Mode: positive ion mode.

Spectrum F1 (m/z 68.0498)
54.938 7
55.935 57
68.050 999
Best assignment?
Ion formula probably C4H6N+. May be an in-source fragment. Retention 0.1 min.

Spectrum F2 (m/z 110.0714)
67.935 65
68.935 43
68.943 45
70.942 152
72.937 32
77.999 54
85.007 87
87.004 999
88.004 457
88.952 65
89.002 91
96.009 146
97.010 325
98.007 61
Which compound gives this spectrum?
The ion is C5H8N3+. A better scan would help confirm this. Some main peaks are unassigned, so the spectrum may be mixed. Retention 0.1 min.

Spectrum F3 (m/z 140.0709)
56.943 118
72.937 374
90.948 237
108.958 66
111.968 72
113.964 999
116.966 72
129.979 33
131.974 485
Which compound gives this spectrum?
Reads as inorganic or metal-containing ion. Retention 0.1 min.

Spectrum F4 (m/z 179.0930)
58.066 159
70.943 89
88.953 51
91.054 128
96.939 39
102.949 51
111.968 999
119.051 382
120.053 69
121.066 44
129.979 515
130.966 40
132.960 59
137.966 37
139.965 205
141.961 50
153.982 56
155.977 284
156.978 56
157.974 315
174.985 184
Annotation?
Ion formula probably C8H11N4O+. A better scan would help confirm this. Some main peaks are unassigned, so the spectrum may be mixed. Retention 0.1 min.

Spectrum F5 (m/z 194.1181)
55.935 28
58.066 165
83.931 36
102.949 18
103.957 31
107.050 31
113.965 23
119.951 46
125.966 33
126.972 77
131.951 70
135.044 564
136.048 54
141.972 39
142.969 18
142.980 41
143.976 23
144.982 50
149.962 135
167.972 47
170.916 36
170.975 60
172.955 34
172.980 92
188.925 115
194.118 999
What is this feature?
Ion C11H16NO2+, likely [M+H]+ of C11H15NO2; structure open. Retention 0.1 min.
Annotated peaks: m/z 58.066 C3H8N+ (loss of C8H8O2); m/z 107.050 C7H7O+ (loss of C4H9NO); m/z 135.044 C8H7O2+ (loss of C3H9N); m/z 194.118 C11H16NO2+ (precursor)

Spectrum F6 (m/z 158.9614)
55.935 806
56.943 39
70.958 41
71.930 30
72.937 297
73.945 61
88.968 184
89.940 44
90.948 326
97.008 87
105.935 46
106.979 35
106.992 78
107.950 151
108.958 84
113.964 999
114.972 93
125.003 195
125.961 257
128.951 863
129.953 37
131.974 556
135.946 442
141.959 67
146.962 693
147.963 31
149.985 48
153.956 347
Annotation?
Reads as inorganic or metal-containing ion. Retention 0.1 min.

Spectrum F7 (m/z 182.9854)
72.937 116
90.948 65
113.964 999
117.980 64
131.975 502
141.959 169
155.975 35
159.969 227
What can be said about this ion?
Reads as inorganic or metal-containing ion. Retention 0.1 min.

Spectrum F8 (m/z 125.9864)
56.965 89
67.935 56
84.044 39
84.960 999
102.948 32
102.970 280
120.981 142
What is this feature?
Reads as calcium adduct ion (CaC3H4NO2+). Retention 0.1 min.

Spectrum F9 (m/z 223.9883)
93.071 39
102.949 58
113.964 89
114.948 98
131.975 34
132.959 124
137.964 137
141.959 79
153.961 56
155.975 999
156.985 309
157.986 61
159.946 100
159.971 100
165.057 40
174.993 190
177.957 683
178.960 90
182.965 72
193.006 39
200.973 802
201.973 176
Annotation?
Reads as inorganic or metal-containing ion. Retention 0.1 min.

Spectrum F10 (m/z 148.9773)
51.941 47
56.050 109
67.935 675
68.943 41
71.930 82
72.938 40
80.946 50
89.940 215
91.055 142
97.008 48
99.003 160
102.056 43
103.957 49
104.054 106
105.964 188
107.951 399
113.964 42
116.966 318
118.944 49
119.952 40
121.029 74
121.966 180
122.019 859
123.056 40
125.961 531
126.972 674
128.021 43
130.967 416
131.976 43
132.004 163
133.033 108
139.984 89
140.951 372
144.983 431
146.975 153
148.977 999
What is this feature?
Reads as inorganic or metal-containing ion. Retention 0.1 min.

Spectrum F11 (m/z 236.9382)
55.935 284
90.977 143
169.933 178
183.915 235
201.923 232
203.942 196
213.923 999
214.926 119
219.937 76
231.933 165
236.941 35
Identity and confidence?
Reads as inorganic or metal-containing ion. Retention 0.1 min.

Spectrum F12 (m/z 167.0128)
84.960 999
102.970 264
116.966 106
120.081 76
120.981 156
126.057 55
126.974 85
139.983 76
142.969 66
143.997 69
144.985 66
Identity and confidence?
Reads as inorganic or metal-containing ion. Retention 0.1 min.

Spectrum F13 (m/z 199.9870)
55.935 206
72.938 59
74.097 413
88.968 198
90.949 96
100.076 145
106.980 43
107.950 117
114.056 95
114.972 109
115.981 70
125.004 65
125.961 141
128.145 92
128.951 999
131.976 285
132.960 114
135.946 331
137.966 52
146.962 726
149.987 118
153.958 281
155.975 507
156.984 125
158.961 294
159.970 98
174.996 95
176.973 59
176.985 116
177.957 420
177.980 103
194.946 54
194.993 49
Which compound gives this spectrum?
Reads as inorganic or metal-containing ion. Retention 0.1 min.

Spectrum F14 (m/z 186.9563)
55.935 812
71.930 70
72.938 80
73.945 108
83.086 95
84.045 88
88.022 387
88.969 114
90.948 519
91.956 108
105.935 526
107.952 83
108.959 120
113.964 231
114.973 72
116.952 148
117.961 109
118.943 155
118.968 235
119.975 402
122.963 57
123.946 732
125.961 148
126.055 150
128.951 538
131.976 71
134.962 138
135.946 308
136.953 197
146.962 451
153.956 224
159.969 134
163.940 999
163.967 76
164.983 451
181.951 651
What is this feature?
Reads as inorganic or metal-containing ion. Retention 0.1 min.

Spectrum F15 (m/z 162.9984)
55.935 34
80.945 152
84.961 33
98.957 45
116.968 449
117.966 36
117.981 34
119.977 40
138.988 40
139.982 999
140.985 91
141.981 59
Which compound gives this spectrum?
Reads as inorganic or metal-containing ion. Retention 0.2 min.

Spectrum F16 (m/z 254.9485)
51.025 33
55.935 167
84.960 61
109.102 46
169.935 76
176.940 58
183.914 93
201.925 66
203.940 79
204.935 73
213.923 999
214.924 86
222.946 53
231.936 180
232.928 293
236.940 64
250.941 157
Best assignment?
Reads as inorganic or metal-containing ion. Retention 0.2 min.

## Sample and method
Source: Mus musculus
MS platform: Q-Exactive
Preparation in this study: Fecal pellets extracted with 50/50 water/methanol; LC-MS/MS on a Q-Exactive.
Cage: 7
Setting: On counter
Extract: 50/50 water/methanol
Dose: 6 weeks
Latitude and longitude as deposited: 32.84 N, 117.26 W
Material: feces
Genotype: LDLR knockout
Treatment: room air control
Medium: high-fat diet
Time: collection 5
Data set: Mouse Fecal Metabolites
